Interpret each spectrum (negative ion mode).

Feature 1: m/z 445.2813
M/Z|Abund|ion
59.0139|1.00|C2H3O2-
72.9931|0.04|
91.0398|0.06|C3H7O3-
96.9601|0.06|
171.1029|0.02|
197.0459|0.04|
211.1346|0.04|
293.2131|0.04|
311.2232|0.29|C18H31O4-
Interpretation: Best ion formula, uncertain: C23H41O8-. Estimated probability 0.73. CE 27.5.

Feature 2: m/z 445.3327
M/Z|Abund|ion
133.0294|0.04|C8H5O2-
134.0374|0.06|C8H6O2-•
135.0452|0.08|C8H7O2-
137.0244|0.04|C7H5O3-
139.0400|0.01|C7H7O3-
161.0244|0.17|C9H5O3-
178.0272|0.01|
179.0351|0.08|C9H7O4-
445.3329|1.00|precursor
Interpretation: Likely nonadecyl 3-(3,4-dihydroxyphenyl)prop-2-enoate, CCCCCCCCCCCCCCCCCCCOC(=O)C=Cc1ccc(O)c(O)c1 or a close isomer (C28H46O4, [M-H]-). Likely class: Cinnamic acids and derivatives. Estimated probability 0.72. CE 27.5.
Possible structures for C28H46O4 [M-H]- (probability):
  nonadecyl 3-(3,4-dihydroxyphenyl)prop-2-enoate, CCCCCCCCCCCCCCCCCCCOC(=O)C=Cc1ccc(O)c(O)c1 72%
  something else 28%

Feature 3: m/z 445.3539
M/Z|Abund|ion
155.1441|0.05|C10H19O-
183.1387|0.02|C11H19O2-
185.1545|0.04|C11H21O2-
195.1755|0.01|C13H23O-
199.1335|0.03|C11H19O3-
211.1347|0.01|C12H19O3-
223.1703|0.04|C14H23O2-
229.1444|0.12|C12H21O4-
239.1650|0.01|C14H23O3-
241.1457|0.01|C13H21O4-
241.1803|0.04|C14H25O3-
243.1611|0.01|C13H23O4-
259.1908|0.01|C14H27O4-
269.1758|0.01|
297.2442|0.01|C18H33O3-
317.1968|0.01|C16H29O6-
391.3193|0.01|
409.3318|0.01|C25H45O4-
425.3275|0.03|
427.3427|0.10|C25H47O5-
443.3384|0.12|
445.3539|1.00|precursor
Interpretation: Ion C25H49O6-, likely [M-H]- of C25H50O6; structure open. Estimated probability 1.00. CE 27.5.
Possible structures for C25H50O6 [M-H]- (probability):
  CCCCCCCCCC(O)C(O)CCC(O)C(O)CCCCCCCCCC(=O)O (in silico) 13%
  something else 87%

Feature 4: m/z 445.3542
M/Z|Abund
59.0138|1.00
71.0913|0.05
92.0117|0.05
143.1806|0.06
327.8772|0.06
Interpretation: Tentative formulas, best first: C25H49O6-, score 0.58. If C25H49O6-: main product ions: 143.1806 C10H23-, 59.0138 C2H3O2-. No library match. CE 27.5.

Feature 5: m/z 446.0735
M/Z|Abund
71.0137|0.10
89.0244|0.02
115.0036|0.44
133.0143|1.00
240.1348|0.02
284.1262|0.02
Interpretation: By mass alone: 115.0036 C4H3O4-, 71.0137 C3H3O2-. Formula: undetermined. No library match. CE 27.5.

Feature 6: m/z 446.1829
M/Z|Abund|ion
59.0138|0.04|C2H3O2-
106.0426|0.04|
107.0503|0.09|C7H7O-
176.0715|0.18|C10H10NO2-
284.1296|1.00|C17H18NO3-
446.1836|0.14|precursor
Interpretation: Ion C23H28NO8-, likely [M-H]- of C23H29NO8; structure open. Likely class: Isoquinolines and derivatives. Estimated probability 0.82. CE 27.5.

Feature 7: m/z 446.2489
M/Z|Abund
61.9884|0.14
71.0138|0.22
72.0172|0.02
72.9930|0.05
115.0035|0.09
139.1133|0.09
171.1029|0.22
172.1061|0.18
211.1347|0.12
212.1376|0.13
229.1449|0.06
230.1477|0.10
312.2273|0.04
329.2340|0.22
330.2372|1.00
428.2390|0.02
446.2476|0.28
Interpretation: By mass alone: 171.1029 C9H15O3-, 139.1133 C9H15O-, 115.0035 C4H3O4-, 72.9930 C2HO3-, 71.0138 C3H3O2-. Formula: undetermined. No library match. CE 27.5.

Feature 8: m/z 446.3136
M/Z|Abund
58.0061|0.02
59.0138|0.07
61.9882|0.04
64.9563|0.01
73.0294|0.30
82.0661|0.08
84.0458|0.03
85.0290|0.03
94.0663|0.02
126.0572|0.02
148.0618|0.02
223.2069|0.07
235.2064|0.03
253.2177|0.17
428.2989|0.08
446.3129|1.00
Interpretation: By mass alone: 148.0618 C5H10NO4-, 94.0663 C6H8N-, 85.0290 C4H5O2-, 84.0458 C4H6NO-, 82.0661 C5H8N-, 73.0294 C3H5O2-, 59.0138 C2H3O2-. Tentative formulas, best first: C23H44NO7-, score 0.44. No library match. CE 27.5.

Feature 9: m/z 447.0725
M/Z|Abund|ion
78.9585|0.01|
106.9307|0.01|
152.9957|0.01|
332.8763|0.01|
347.0954|0.01|
351.0866|0.02|
362.0467|0.01|
363.0511|0.03|C20H11O7-
364.0587|0.02|C20H12O7-•
375.0889|0.02|C22H15O6-
377.0619|0.01|
378.0742|0.03|C21H14O7-•
378.1179|0.01|
379.0823|0.08|
387.0481|0.01|
388.0569|0.01|
403.0831|0.11|C23H15O7-
404.0556|0.01|
405.0614|0.18|C22H13O8-
419.0799|0.01|
431.0400|0.01|
447.0727|1.00|precursor
Interpretation: Ion C24H15O9-, likely [M-H]- of C24H16O9; structure open. Estimated probability 0.72. CE 27.5.
Possible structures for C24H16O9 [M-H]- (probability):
  O=C1CC(c2cccc(O)c2)c2c(cc(O)c3c(=O)c(O)c(-c4ccc(O)c(O)c4)oc23)O1 9%
  O=C1CC(c2cc(O)cc(O)c2)c2c(cc(O)c3c(=O)c(-c4ccc(O)cc4O)coc23)O1 (in silico) 3%
  something else 88%

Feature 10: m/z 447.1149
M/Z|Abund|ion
59.0137|0.02|
71.0138|0.05|C3H3O2-
73.0294|0.03|
85.0293|0.03|
99.0088|0.02|
101.0244|0.03|
108.0216|0.16|C6H4O2-•
109.0294|0.16|C6H5O2-
113.0245|0.04|C5H5O3-
115.0400|0.09|C5H7O3-
151.0400|0.03|
152.0114|1.00|C7H4O4-•
153.0190|0.05|C7H5O4-
161.0458|0.03|
163.0399|0.04|
447.1146|0.86|precursor
Interpretation: Tentatively O=C(O)c1cc(OC2OC(CO)C(O)C(O)C2OC2OCC(O)(CO)C2O)ccc1O or a related isomer (C18H24O13, [M-H]-). Likely class: Organooxygen compounds. Estimated probability 0.64. CE 27.5.
Possible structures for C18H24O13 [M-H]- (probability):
  O=C(O)c1cc(OC2OC(CO)C(O)C(O)C2OC2OCC(O)(CO)C2O)ccc1O 64%
  something else 36%

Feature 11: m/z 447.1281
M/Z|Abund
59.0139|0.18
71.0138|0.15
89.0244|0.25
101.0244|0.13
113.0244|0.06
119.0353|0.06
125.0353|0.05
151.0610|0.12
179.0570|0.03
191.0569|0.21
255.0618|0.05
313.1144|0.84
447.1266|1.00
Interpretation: By mass alone: 125.0353 C5H5N2O2-, 119.0353 C4H7O4-, 113.0244 C5H5O3-, 101.0244 C4H5O3-, 89.0244 C3H5O3-, 71.0138 C3H3O2-, 59.0139 C2H3O2-. Tentative formulas, best first: C16H24N4O9P-, score 0.17. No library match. CE 27.5.

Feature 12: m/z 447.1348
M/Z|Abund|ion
78.9590|0.19|O3P-
96.9694|0.02|H2O4P-
149.0008|0.06|C4H6O4P-
152.9958|0.21|C3H6O5P-
158.9251|0.01|
179.0117|0.02|C5H8O5P-
417.1269|0.01|
447.1348|1.00|precursor
Interpretation: Best ion formula, uncertain: C19H29O8P2-. Estimated probability 0.57. CE 27.5.
Possible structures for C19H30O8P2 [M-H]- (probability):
  CC(C)(C)c1ccc(OP2(=O)OCC3(COP(=O)(O)OC3)CO2)c(C(C)(C)C)c1 47%
  something else 53%

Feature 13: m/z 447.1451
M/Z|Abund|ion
78.9590|0.01|
124.0161|0.01|
145.0656|0.03|C10H9O-
152.0113|0.04|C7H4O4-•
152.9957|0.10|
157.0655|0.07|C11H9O-
171.0450|0.04|C11H7O2-
173.0608|0.06|C11H9O2-
180.0066|0.01|
199.0401|0.01|C12H7O3-
199.0770|0.07|C13H11O2-
215.0717|0.01|C13H11O3-
226.0268|0.04|
227.0355|0.07|C13H7O4-
241.0503|0.06|C14H9O4-
243.0662|0.09|C14H11O4-
331.0974|0.22|C21H15O4-
355.0972|0.06|C23H15O4-
356.1053|0.04|C23H16O4-•
405.1338|0.01|C24H21O6-
429.1354|0.03|C26H21O6-
447.1455|1.00|precursor
Interpretation: Best ion formula, uncertain: C26H23O7-. Estimated probability 0.83. CE 27.5.

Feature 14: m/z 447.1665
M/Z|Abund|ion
59.0138|0.32|C2H3O2-
69.0344|0.09|C4H5O-
71.0138|0.27|C3H3O2-
72.9929|0.05|C2HO3-
73.0292|0.04|
87.0087|0.68|C3H3O3-
89.0244|0.05|C3H5O3-
101.0244|0.11|C4H5O3-
113.0247|0.05|C5H5O3-
166.0266|0.05|
185.0090|0.04|
269.0823|0.04|
285.0414|0.08|C15H9O6-
299.0927|0.15|C17H15O5-
311.0941|0.19|C18H15O5-
314.1163|0.64|C18H18O5-•
326.1164|0.39|C19H18O5-•
329.1398|1.00|C19H21O5-
340.1322|0.09|
341.1401|0.39|C20H21O5-
387.2038|0.05|
447.1689|0.86|precursor
Interpretation: Ion C23H27O9-, likely [M-H]- of C23H28O9; structure open. Estimated probability 0.84. CE 27.5.
Possible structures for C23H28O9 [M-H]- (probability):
  COc1cc(C2Oc3c(OC)cc(CCCO)cc3C2CO)ccc1OC(CO)C(=O)O (in silico) 13%
  something else 87%

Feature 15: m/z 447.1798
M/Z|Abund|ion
78.9590|0.44|O3P-
96.9697|0.05|H2O4P-
150.9807|0.02|
152.9958|1.00|C3H6O5P-
171.0069|0.03|
447.1754|0.32|precursor
Interpretation: Best ion formula, uncertain: C20H32O9P-. Estimated probability 0.64. CE 27.5.

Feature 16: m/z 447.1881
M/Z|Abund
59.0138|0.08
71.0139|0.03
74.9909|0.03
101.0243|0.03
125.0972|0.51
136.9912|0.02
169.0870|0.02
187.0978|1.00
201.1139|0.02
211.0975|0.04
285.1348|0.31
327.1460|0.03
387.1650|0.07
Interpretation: Mass differences fit C6H10O5 to 285.1348. Tentative formulas, best first: C20H31O11-, score 0.80; C21H35O6S2-, score 0.12. If C20H31O11-: peaks explained: 387.1650 C18H27O9-, 285.1348 C14H21O6-, 187.0978 C9H15O4-, 125.0972 C8H13O-, 59.0138 C2H3O2-. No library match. CE 27.5.

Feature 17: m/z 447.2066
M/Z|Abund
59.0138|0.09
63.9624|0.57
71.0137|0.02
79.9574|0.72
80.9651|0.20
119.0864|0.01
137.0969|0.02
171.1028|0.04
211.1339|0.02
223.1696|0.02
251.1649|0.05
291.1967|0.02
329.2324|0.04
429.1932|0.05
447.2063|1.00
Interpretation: Tentative formulas, best first: C21H35O8S-, score 0.55; C22H31N4O4S-, score 0.11. If right, neutral C21H36O8S, [M-H]-. If C21H35O8S-: peaks explained: 329.2324 C18H33O5-, 251.1649 C15H23O3-, 171.1028 C9H15O3-, 80.9651 HO3S-, 59.0138 C2H3O2-. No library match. CE 27.5.

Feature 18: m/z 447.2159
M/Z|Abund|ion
78.9590|0.45|O3P-
96.9695|0.04|H2O4P-
152.9959|1.00|C3H6O5P-
171.0063|0.03|
447.2163|0.49|precursor
Interpretation: Likely the lipid LPA 18:3;O (C21H37O8P, [M-H]-). Estimated probability 0.80. CE 27.5.

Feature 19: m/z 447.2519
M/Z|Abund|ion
78.9590|0.05|O3P-
110.9849|0.03|
152.9963|0.04|
185.0224|0.04|
279.2332|1.00|C18H31O2-
447.2534|0.25|precursor
Interpretation: Tentatively CCCCCC=CCC=CCCCCCCCC(=O)OCC(O)COP(=O)(O)OC or a related isomer (C22H41O7P, [M-H]-). Estimated probability 0.56. CE 27.5.
Possible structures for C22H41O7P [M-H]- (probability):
  CCCCCC=CCC=CCCCCCCCC(=O)OCC(O)COP(=O)(O)OC 56%
  CCCCCC=CCC=CCCCCCCCC(=O)OC(CO)COP(=O)(O)OC (in silico) 6%
  something else 38%

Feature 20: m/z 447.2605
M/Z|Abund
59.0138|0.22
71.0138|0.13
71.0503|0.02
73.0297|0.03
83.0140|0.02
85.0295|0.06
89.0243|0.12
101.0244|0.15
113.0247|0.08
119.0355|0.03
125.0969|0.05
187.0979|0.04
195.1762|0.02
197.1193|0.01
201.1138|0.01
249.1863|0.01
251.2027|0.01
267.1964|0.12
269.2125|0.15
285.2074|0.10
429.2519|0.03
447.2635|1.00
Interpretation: Mass differences fit C6H10O5 to 285.2074, C6H12O6 to 267.1964. Tentative formulas, best first: C22H39O9-, score 0.81; C23H35N4O5-, score 0.11. If right, neutral C22H40O9, [M-H]-. If C22H39O9-: fragment formulas: 285.2074 C16H29O4-, 269.2125 C16H29O3-, 267.1964 C16H27O3-, 251.2027 C16H27O2-, 249.1863 C16H25O2-, 201.1138 C10H17O4-, 197.1193 C11H17O3-, 195.1762 C13H23O-, 187.0979 C9H15O4-, 125.0969 C8H13O-, 119.0355 C4H7O4-, 113.0247 C5H5O3-, 101.0244 C4H5O3-, 89.0243 C3H5O3-, 85.0295 C4H5O2-, 83.0140 C4H3O2-, 73.0297 C3H5O2-, 71.0503 C4H7O-, 71.0138 C3H3O2-, 59.0138 C2H3O2-. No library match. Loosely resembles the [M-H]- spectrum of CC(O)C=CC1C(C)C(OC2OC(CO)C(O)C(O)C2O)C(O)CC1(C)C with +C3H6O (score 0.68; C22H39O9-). CE 27.5.

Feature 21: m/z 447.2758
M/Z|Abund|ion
133.0293|0.05|C8H5O2-
134.0374|0.14|C8H6O2-•
148.0534|0.02|
160.0164|0.27|
161.0242|0.05|C9H5O3-
161.0612|0.03|
175.0401|0.89|C10H7O3-
178.0269|0.03|
193.0504|0.09|C10H9O4-
271.2283|0.17|C16H31O3-
331.1913|0.04|
345.2100|0.06|
415.2491|0.09|C25H35O5-
447.2757|1.00|precursor
Interpretation: Likely 16-feruloyloxypalmitic acid, COc1cc(C=CC(=O)OCCCCCCCCCCCCCCCC(=O)O)ccc1O or a close isomer (C26H40O6, [M-H]-). Likely class: Cinnamic acids and derivatives. Estimated probability 0.72. CE 27.5.
Possible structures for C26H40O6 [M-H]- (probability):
  16-feruloyloxypalmitic acid, COc1cc(C=CC(=O)OCCCCCCCCCCCCCCCC(=O)O)ccc1O 72%
  something else 28%

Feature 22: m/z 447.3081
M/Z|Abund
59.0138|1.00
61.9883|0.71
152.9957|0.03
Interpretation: By mass alone: 59.0138 C2H3O2-. Tentative formulas, best first: C22H43N2O7-, score 0.24. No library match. CE 27.5.

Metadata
Species named by the depositors: Coptis chinensis
MS platform: Q Exactive
Study: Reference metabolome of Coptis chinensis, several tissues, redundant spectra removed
